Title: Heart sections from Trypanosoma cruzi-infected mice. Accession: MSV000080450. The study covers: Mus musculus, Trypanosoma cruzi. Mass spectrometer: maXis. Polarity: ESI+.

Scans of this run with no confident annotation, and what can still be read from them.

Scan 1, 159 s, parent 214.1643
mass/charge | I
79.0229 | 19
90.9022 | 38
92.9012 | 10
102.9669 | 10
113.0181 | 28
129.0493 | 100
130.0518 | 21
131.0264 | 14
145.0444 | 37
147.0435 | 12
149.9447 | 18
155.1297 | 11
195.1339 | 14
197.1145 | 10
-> No annotation.

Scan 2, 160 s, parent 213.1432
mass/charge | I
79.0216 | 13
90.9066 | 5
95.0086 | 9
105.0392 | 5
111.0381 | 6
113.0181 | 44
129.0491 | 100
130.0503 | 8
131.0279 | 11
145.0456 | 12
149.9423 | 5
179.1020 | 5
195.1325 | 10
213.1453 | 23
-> Neutral losses: H2O to 195.1325. Tentative formulas, best first: C11H21N2S+ (score 0.22, explains 30%).

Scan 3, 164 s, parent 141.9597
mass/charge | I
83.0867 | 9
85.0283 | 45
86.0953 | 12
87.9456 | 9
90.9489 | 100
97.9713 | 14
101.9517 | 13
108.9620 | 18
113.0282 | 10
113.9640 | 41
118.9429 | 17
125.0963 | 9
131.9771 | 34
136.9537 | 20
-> Likely inorganic or metal-containing ion.

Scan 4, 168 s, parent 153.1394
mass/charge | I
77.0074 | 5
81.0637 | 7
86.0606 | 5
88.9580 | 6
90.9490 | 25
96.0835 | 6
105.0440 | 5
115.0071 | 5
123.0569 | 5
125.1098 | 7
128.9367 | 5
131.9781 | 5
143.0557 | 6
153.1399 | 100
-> Ion formula probably C9H17N2+.

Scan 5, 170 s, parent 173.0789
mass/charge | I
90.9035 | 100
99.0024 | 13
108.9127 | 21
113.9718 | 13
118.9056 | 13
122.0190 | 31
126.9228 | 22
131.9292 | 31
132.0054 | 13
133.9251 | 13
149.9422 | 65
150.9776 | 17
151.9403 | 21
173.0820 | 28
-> Ion formula probably C6H14NaO4+. This spectrum alone may not be enough to confirm it. Some main peaks are unassigned, so the spectrum may be mixed.

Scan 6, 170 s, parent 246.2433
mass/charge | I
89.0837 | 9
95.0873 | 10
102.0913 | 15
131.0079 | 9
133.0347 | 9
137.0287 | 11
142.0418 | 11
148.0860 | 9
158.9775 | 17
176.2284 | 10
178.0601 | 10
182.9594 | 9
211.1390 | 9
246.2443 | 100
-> Ion formula probably C14H32NO2+.

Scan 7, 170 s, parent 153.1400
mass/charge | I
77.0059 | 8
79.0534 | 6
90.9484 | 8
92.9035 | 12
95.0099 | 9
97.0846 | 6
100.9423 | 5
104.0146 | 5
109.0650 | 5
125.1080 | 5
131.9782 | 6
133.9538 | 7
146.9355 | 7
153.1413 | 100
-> Neutral losses: C2H4 to 125.1080.

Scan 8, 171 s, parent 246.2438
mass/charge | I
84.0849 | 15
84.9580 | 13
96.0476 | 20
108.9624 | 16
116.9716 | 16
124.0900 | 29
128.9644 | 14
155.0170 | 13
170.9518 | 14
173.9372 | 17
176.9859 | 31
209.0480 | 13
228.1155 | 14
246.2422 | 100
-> Ion formula probably C14H32NO2+. This scan alone may not settle the call. Some main peaks are unassigned, so the spectrum may be mixed.

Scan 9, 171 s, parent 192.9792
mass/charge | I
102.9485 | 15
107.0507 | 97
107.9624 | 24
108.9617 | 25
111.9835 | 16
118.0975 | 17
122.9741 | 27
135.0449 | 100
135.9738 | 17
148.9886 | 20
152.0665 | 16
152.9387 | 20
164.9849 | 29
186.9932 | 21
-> Neutral losses: CO to 164.9849, CO2 to 148.9886.

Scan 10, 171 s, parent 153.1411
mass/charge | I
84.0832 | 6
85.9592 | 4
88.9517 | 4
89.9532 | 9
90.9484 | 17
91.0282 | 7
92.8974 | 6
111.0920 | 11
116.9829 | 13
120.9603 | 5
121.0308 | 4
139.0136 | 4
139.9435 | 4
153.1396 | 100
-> Unknown.

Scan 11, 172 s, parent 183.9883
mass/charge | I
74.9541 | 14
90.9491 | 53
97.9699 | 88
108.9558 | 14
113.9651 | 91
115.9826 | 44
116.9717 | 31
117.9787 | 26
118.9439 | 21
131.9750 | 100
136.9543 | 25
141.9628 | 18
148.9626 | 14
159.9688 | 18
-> Likely inorganic or metal-containing ion.

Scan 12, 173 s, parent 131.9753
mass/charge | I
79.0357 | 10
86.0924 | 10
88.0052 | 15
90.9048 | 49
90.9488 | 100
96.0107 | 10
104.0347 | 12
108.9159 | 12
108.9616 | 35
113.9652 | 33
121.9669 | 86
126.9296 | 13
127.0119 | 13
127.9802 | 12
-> Likely inorganic or metal-containing ion. This scan alone may not settle the call.

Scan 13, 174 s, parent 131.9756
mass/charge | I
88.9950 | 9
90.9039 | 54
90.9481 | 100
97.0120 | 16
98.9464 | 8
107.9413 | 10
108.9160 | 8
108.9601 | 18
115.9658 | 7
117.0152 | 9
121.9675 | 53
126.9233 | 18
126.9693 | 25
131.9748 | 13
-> Likely inorganic or metal-containing ion.

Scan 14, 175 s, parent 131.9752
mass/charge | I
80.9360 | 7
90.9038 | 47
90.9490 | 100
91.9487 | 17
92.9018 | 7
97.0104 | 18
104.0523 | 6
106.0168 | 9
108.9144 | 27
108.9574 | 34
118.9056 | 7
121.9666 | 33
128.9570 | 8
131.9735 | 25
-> Likely inorganic or metal-containing ion.

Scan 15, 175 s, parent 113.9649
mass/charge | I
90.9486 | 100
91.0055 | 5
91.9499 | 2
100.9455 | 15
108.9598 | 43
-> Reads as iron adduct ion (FeC2H4NO+).
